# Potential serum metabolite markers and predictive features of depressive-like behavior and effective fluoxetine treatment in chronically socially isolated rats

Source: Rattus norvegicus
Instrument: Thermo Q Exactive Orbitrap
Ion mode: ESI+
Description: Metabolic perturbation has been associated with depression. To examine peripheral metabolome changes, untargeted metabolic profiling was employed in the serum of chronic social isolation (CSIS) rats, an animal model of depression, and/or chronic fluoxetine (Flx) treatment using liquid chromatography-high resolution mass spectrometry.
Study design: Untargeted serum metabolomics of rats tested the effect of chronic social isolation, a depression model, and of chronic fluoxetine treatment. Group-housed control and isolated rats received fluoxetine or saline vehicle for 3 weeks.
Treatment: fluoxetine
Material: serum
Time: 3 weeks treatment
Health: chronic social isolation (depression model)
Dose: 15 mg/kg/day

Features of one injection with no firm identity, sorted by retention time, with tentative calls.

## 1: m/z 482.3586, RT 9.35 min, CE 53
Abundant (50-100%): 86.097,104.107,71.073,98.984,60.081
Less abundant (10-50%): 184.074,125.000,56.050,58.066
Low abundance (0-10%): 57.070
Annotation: Ion C24H53NO6P+, likely [M+H]+ of C24H52NO6P; structure open. Class: Glycerophospholipids. The spectrum may be mixed.
Peak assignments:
56.050 = C3H6N+
57.070 = C4H9+
58.066 = C3H8N+
60.081 = C3H10N+
86.097 = C5H12N+
98.984 = H4O4P+
104.107 = C5H14NO+
125.000 = C2H6O4P+
184.074 = C5H15NO4P+

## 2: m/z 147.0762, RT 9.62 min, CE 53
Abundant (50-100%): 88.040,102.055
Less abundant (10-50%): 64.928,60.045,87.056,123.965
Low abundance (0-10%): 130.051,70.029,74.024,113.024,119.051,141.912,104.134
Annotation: [M+H]+ of C5H10N2O3; best candidate, uncertain: Asparagine methyl ester, COC(=O)C(N)CC(N)=O. Class: Carboxylic acids and derivatives.
Chance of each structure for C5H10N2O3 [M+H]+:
Asparagine methyl ester, COC(=O)C(N)CC(N)=O (60%)
not listed (40%)
Peak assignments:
60.045 = C2H6NO+ loss of C3H5NO2
70.029 = C3H4NO+ loss of C2H7NO2
74.024 = C2H4NO2+ loss of C3H7NO
87.056 = C3H7N2O+ loss of C2H4O2
88.040 = C3H6NO2+ loss of C2H5NO
102.055 = C4H8NO2+ loss of CH3NO
130.051 = C5H8NO3+ loss of NH3

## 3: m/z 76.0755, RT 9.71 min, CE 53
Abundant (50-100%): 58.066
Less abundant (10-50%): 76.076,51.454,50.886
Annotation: Ion C3H10NO+, likely [M+H]+ of C3H9NO; structure open. This scan alone may not settle the call.
Chance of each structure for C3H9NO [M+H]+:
1-Amino-2-propanol, CC(O)CN (47%)
3-Amino-1-propanol, NCCCO (9%)
Alaninol, CC(N)CO (4%)
not listed (40%)
Peak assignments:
58.066 = C3H8N+ loss of H2O
76.076 = C3H10NO+ precursor

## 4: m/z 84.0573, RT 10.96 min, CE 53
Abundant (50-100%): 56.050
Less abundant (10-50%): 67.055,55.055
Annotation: Ion C3H6N3+, likely [M+H]+ of C3H5N3; structure open. The spectrum may be mixed.

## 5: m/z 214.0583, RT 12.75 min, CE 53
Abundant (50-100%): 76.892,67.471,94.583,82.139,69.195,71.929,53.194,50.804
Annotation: Ion formula C6H13KN3O3+; adduct and structure open. This ion alone may not settle the call. Much of the strong signal is not assigned to this ion.

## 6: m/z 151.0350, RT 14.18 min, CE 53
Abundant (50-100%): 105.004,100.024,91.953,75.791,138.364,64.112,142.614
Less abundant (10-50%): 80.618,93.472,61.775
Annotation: Likely magnesium adduct ion: MgC5H7N2O2+. This scan alone may not settle the call.

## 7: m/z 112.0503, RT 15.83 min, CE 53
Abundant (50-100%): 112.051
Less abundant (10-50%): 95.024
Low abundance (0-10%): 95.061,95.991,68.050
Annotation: Ion C4H6N3O+, likely [M+H]+ of C4H5N3O; structure open.
Chance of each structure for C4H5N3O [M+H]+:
Cytosine, N=c1ccnc(O)[nH]1 (27%)
not listed (73%)
Peak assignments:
95.024 = C4H3N2O+ loss of NH3
112.051 = C4H6N3O+ precursor

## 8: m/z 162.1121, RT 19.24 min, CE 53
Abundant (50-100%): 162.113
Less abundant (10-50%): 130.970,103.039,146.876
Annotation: Best ion formula, uncertain: C7H16NO3+.
